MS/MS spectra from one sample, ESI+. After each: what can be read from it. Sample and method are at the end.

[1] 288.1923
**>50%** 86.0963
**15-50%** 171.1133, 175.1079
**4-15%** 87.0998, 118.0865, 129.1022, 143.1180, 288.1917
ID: Tentatively Ile-Gly-Val, CCC(C)C(N)C(=O)NCC(=O)NC(C(=O)O)C(C)C or a related isomer (C13H25N3O4, [M+H]+). Class: Polypeptides. (p = 0.56). It comes off at 1.9 min.
Peaks: 86.0963: C5H12N+; 118.0865: C5H12NO2+; 129.1022: C6H13N2O+; 143.1180: C7H15N2O+; 171.1133: C8H15N2O2+; 175.1079: C7H15N2O3+; 288.1917: C13H26N3O4+ precursor
Possible structures for C13H25N3O4 [M+H]+ (probability): Ile-Gly-Val, CCC(C)C(N)C(=O)NCC(=O)NC(C(=O)O)C(C)C, p=56%; Leu-Gly-Val, CC(C)CC(N)C(=O)NCC(=O)NC(C(=O)O)C(C)C, p=6%; not listed, p=38%

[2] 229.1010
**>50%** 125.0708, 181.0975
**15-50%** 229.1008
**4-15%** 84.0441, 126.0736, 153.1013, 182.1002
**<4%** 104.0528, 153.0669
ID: Tentatively cyclo(methionylpropyl), CSCCC1NC(=O)C2CCCN2C1=O or a related isomer (C10H16N2O2S, [M+H]+). (p = 0.60). It comes off at 1.9 min.
Peaks: 84.0441: C4H6NO+; 125.0708: C6H9N2O+; 153.1013: C8H13N2O+; 181.0975: C9H13N2O2+; 229.1008: C10H17N2O2S+ precursor
Possible structures for C10H16N2O2S [M+H]+ (probability): cyclo(methionylpropyl), CSCCC1NC(=O)C2CCCN2C1=O, p=60%; not listed, p=40%

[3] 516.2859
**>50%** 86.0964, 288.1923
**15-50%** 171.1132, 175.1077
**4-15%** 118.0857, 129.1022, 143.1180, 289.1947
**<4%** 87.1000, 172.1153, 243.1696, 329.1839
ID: Low-mass fragments fit 118.0857 C5H12NO2+, 86.0964 C5H12N+. Often a marker: 86.0964 (leucine or isoleucine immonium); isomers are possible. No formula scored well. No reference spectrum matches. It comes off at 1.9 min.

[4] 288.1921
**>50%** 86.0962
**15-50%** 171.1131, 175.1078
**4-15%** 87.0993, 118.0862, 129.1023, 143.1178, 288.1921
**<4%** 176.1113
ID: Tentatively Ile-Gly-Val, CCC(C)C(N)C(=O)NCC(=O)NC(C(=O)O)C(C)C or a related isomer (C13H25N3O4, [M+H]+). Class: Polypeptides. (p = 0.56). It comes off at 1.9 min.
Peaks: 86.0962: C5H12N+; 118.0862: C5H12NO2+; 129.1023: C6H13N2O+; 143.1178: C7H15N2O+; 171.1131: C8H15N2O2+; 175.1078: C7H15N2O3+; 288.1921: C13H26N3O4+ precursor
Possible structures for C13H25N3O4 [M+H]+ (probability): Ile-Gly-Val, CCC(C)C(N)C(=O)NCC(=O)NC(C(=O)O)C(C)C, p=56%; Leu-Gly-Val, CC(C)CC(N)C(=O)NCC(=O)NC(C(=O)O)C(C)C, p=6%; not listed, p=38%

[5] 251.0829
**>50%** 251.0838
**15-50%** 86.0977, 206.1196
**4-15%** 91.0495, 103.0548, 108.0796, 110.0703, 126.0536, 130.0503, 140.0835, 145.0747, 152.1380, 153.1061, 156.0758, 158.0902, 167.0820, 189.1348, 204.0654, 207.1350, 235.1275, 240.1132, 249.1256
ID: Ion formula C10H16N2NaO2S+; adduct and structure open. Another ion of the same compound would help confirm this. It comes off at 1.9 min.

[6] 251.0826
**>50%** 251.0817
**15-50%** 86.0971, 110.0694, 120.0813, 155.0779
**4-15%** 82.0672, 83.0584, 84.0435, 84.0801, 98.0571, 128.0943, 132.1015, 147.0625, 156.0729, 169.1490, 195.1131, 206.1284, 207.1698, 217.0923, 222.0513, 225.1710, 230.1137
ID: Low-mass fragments fit 86.0971 C5H12N+, 84.0801 C5H10N+. Often a marker: 86.0971 (leucine or isoleucine immonium), 84.0801 (lysine or pipecolate immonium); isomers are possible. No formula scored well. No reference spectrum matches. It comes off at 1.9 min.

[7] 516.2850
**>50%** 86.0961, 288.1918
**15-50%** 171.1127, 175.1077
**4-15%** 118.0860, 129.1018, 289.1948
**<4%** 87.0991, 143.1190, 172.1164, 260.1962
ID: Low-mass fragments fit 118.0860 C5H12NO2+, 86.0961 C5H12N+. Often a marker: 86.0961 (leucine or isoleucine immonium); isomers are possible. Candidate ion formulas, none certain: C31H38N3O4+ (score 0.22, explains 86%). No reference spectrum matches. It comes off at 1.9 min.

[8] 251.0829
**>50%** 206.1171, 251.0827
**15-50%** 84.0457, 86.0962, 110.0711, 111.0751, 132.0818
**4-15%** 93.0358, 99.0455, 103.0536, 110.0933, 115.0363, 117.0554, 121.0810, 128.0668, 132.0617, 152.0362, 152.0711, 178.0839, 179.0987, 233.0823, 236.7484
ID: Low-mass fragments fit 103.0536 C8H7+, 86.0962 C5H12N+. Often a marker: 86.0962 (leucine or isoleucine immonium); isomers are possible. No formula scored well. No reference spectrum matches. It comes off at 1.9 min.

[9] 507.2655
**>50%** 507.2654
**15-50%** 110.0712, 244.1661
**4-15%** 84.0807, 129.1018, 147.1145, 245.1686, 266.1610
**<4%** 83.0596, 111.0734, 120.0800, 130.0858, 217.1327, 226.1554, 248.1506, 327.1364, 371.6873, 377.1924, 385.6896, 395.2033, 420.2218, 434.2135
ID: Low-mass fragments fit 120.0800 C8H10N+, 84.0807 C5H10N+. Often a marker: 84.0807 (lysine or pipecolate immonium); isomers are possible. No formula scored well. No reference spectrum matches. It comes off at 2.0 min.

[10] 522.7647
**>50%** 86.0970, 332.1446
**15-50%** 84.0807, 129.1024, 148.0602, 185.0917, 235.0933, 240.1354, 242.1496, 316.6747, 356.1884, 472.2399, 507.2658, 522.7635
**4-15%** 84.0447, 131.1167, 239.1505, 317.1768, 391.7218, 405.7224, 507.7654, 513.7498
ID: Low-mass fragments fit 129.1024 C6H13N2O+, 86.0970 C5H12N+, 84.0807 C5H10N+, 84.0447 C4H6NO+. Often a marker: 86.0970 (leucine or isoleucine immonium), 84.0807 (lysine or pipecolate immonium); isomers are possible. No formula scored well. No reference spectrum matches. It comes off at 2.0 min.

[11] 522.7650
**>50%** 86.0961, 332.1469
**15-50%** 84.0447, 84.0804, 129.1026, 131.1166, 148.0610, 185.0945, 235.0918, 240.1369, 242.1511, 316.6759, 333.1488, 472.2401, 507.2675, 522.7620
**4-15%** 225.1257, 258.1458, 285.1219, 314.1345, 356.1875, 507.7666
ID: Low-mass fragments fit 129.1026 C6H13N2O+, 86.0961 C5H12N+, 84.0804 C5H10N+, 84.0447 C4H6NO+. Often a marker: 86.0961 (leucine or isoleucine immonium), 84.0804 (lysine or pipecolate immonium), 84.0447 (glutamate or glutamine fragment); isomers are possible. No formula scored well. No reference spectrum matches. It comes off at 2.0 min.

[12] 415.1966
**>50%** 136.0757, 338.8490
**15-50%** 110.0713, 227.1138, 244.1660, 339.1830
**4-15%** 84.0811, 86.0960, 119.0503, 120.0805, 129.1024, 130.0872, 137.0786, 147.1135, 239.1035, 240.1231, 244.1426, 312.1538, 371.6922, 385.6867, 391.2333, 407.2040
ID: Tentative composition C21H27N4O5+. This scan alone may not settle the call. (p = 0.71). It comes off at 2.0 min.
Peaks: 84.0811: C5H10N+; 86.0960: C5H12N+; 110.0713: C5H8N3+; 120.0805: C8H10N+; 129.1024: C6H13N2O+; 136.0757: C8H10NO+; 147.1135: C6H15N2O2+; 227.1138: C9H15N4O3+; 239.1035: C11H15N2O4+; 240.1231: C12H18NO4+; 244.1426: C14H18N3O+; 244.1660: C11H22N3O3+; 312.1538: C14H22N3O5+

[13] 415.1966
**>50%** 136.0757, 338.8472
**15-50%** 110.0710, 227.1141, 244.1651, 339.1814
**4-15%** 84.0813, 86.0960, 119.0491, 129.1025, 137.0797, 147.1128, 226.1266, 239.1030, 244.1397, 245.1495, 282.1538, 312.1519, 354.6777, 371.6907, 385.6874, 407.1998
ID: Tentative composition C21H27N4O5+. This scan alone may not settle the call. (p = 0.70). It comes off at 2.0 min.
Peaks: 84.0813: C5H10N+; 86.0960: C5H12N+; 110.0710: C5H8N3+; 119.0491: C8H7O+; 129.1025: C6H13N2O+; 136.0757: C8H10NO+; 147.1128: C6H15N2O2+; 227.1141: C9H15N4O3+; 239.1030: C11H15N2O4+; 244.1651: C11H22N3O3+; 245.1495: C11H21N2O4+; 339.1814: C19H23N4O2+

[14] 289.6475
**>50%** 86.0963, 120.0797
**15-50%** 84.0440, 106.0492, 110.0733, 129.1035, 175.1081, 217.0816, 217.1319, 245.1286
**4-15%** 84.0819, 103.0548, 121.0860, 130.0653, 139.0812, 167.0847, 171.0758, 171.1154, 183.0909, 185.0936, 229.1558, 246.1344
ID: Low-mass fragments fit 86.0963 C5H12N+, 84.0440 C4H6NO+. Often a marker: 86.0963 (leucine or isoleucine immonium), 84.0440 (glutamate or glutamine fragment); isomers are possible. No formula scored well. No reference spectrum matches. It comes off at 2.0 min.

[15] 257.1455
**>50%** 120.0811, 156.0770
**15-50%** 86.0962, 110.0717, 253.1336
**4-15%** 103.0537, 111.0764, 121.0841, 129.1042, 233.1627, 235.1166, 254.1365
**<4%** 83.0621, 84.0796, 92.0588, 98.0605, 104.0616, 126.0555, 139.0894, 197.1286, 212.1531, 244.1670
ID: Tentative composition C10H22N2NaO4+. This spectrum alone may not be enough to confirm it. (p = 0.54). It comes off at 2.0 min.
Peaks: 86.0962: C5H12N+; 103.0537: C8H7+; 120.0811: C8H10N+

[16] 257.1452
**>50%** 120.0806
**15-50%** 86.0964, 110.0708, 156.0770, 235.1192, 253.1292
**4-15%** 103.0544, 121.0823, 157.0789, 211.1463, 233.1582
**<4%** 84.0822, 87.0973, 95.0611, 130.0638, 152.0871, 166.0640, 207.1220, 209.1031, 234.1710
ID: Low-mass fragments fit 86.0964 C5H12N+. Often a marker: 86.0964 (leucine or isoleucine immonium); isomers are possible. No formula scored well. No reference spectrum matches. It comes off at 2.0 min.

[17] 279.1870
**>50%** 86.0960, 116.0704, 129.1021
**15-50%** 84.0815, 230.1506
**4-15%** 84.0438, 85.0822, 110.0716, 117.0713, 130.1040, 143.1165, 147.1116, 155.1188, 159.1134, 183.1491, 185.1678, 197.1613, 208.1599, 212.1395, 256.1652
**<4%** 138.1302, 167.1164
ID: Tentative composition C19H23N2+. This scan alone may not settle the call. Some main peaks are unassigned, so the spectrum may be mixed. It comes off at 2.0 min.

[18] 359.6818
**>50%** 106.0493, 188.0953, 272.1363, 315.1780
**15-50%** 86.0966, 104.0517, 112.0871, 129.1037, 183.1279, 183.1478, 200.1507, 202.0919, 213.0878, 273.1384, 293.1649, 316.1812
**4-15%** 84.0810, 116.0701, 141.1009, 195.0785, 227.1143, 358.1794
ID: Low-mass fragments fit 116.0701 C5H10NO2+, 106.0493 C3H8NO3+, 86.0966 C5H12N+, 84.0810 C5H10N+. Often a marker: 86.0966 (leucine or isoleucine immonium); isomers are possible. No formula scored well. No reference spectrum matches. It comes off at 2.0 min.

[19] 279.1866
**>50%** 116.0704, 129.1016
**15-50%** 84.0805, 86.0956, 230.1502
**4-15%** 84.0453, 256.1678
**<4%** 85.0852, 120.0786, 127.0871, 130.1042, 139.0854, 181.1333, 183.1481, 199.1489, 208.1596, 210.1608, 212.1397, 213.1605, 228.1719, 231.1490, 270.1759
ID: Tentative composition C19H23N2+. This scan alone may not settle the call. Some main peaks are unassigned, so the spectrum may be mixed. It comes off at 2.1 min.

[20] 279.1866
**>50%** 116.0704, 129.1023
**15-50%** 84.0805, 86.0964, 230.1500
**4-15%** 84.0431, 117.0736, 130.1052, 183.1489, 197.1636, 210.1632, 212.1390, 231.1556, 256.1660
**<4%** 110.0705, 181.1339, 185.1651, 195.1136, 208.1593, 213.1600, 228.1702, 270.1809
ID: Tentative composition C19H23N2+. This scan alone may not settle the call. Some main peaks are unassigned, so the spectrum may be mixed. It comes off at 2.1 min.

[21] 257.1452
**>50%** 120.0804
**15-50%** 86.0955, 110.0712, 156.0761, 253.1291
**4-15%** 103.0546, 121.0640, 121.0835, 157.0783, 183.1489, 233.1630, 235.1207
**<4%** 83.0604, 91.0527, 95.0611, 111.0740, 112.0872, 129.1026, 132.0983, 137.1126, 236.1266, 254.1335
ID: Low-mass fragments fit 86.0955 C5H12N+. Often a marker: 86.0955 (leucine or isoleucine immonium); isomers are possible. No formula scored well. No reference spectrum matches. It comes off at 2.1 min.

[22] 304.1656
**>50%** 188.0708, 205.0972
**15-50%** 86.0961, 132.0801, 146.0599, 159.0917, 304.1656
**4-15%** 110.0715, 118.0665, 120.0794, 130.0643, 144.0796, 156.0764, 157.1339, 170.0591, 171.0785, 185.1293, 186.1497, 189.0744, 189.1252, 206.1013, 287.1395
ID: Tentatively Val-trp, CC(C)C(N)C(=O)NC(Cc1c[nH]c2ccccc12)C(=O)O or a related isomer (C16H21N3O3, [M+H]+). Class: Carboxylic acids and derivatives. (p = 0.59). It comes off at 2.1 min.
Peaks: 86.0961: C5H12N+; 110.0715: C5H8N3+; 120.0794: C8H10N+; 130.0643: C9H8N+; 132.0801: C9H10N+; 144.0796: C10H10N+; 146.0599: C9H8NO+; 156.0764: C6H10N3O2+; 157.1339: C8H17N2O+; 159.0917: C10H11N2+; 170.0591: C11H8NO+; 185.1293: C9H17N2O2+; 188.0708: C11H10NO2+; 205.0972: C11H13N2O2+; 287.1395: C16H19N2O3+; 304.1656: C16H22N3O3+ precursor
Possible structures for C16H21N3O3 [M+H]+ (probability): Val-trp, CC(C)C(N)C(=O)NC(Cc1c[nH]c2ccccc12)C(=O)O, p=59%; 2-(2-aminopentanoylamino)-3-(1H-indol-3-yl)propanoic acid, CCCC(N)C(=O)NC(Cc1c[nH]c2ccccc12)C(=O)O, p=7%; tryptophylvaline, CC(C)C(NC(=O)C(N)Cc1c[nH]c2ccccc12)C(=O)O, p=4%; not listed, p=30%

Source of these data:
Instrument: maXis
Method: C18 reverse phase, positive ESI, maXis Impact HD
Run type: blank
Project: HMP cultures full set
Keywords: bacteria, cultures, gut
